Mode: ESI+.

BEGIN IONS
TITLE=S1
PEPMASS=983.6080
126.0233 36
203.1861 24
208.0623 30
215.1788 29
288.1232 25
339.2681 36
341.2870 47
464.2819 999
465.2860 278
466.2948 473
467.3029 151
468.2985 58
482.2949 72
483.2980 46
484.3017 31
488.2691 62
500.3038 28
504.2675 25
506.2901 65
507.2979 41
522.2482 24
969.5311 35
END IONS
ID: Tentatively the lipid LPC 16:2 (C24H46NO7P, [2M+H]+). Another ion of the same compound would help confirm this. It comes off at 320 s.
Peak assignments: 468.2985: C22H48NO5P2+

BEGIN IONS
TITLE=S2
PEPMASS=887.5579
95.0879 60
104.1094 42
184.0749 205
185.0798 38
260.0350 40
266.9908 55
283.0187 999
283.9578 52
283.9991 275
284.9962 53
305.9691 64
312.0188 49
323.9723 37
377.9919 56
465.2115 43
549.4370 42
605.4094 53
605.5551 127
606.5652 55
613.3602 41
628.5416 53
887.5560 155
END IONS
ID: Best ion formula, uncertain: C45H85NaO13P+. It comes off at 506 s.
Peak assignments: 283.0187: C6H13NaO9P+; 284.9962: C5H11NaO10P+; 887.5560: C45H85NaO13P+ precursor

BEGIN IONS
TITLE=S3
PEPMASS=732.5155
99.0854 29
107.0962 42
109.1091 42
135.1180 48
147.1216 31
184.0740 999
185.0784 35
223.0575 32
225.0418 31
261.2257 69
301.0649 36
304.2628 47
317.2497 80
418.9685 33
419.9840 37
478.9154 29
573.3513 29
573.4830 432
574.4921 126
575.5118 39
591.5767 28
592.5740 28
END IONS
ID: Best ion formula, uncertain: C39H75NO9P+. Likely class: Glycerophospholipids. It comes off at 475 s.
Peak assignments: 184.0740: C5H15NO4P+; 304.2628: C20H34NO+; 574.4921: C33H69NO4P+ loss of C6H6O5

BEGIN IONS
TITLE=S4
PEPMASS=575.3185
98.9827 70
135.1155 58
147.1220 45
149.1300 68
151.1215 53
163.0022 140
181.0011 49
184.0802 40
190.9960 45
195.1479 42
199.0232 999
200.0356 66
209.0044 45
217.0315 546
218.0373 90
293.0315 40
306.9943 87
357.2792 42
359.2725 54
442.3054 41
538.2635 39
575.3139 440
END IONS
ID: Ion C30H48NaO9+, likely [M+Na]+ of C30H48O9; structure open. It comes off at 305 s.
Peak assignments: 199.0232: C8H7O6+; 209.0044: C7H6NaO6+; 217.0315: C6H10NaO7+; 357.2792: C24H37O2+; 575.3139: C30H48NaO9+ precursor
Candidates for C30H48O9 [M+Na]+, with the chance of each: 7% lithocholoyl-3-O-(beta-glucuronate), CC(CCC(=O)O)C1CCC2C3CCC4CC(OC5OC(C(=O)O)C(O)C(O)C5O)CCC4(C)C3CCC12C; 3% lithocholoyl-24-O-(beta-glucuronate), CC(CCC(=O)OC1OC(C(=O)O)C(O)C(O)C1O)C1CCC2C3CCC4CC(O)CCC4(C)C3CCC12C; 90% not listed

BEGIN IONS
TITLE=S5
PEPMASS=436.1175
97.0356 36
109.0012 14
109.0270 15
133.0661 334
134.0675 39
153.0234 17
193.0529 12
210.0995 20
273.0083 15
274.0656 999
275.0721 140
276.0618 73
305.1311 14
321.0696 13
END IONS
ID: Mass differences fit C6H10O5 to 274.0656. Ranked ion formulas (unconfirmed): C19H22N3O7S+ (score 0.18, explains 95%). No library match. It comes off at 162 s.

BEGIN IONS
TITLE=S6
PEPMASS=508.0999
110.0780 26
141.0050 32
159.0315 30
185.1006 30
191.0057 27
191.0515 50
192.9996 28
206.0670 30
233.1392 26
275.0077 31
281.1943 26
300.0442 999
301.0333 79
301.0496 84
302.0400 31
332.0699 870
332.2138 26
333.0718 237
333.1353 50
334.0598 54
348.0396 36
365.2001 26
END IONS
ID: Best ion formula, uncertain: C21H22N3O10S+. It comes off at 209 s.
Peak assignments: 191.0515: C11H11OS+; 332.0699: C15H14N3O4S+ loss of C6H8O6; 334.0598: C12H16NO8S+ loss of C9H6N2O2

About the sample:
Source given for the study: animalia
MS platform: maXis
Preparation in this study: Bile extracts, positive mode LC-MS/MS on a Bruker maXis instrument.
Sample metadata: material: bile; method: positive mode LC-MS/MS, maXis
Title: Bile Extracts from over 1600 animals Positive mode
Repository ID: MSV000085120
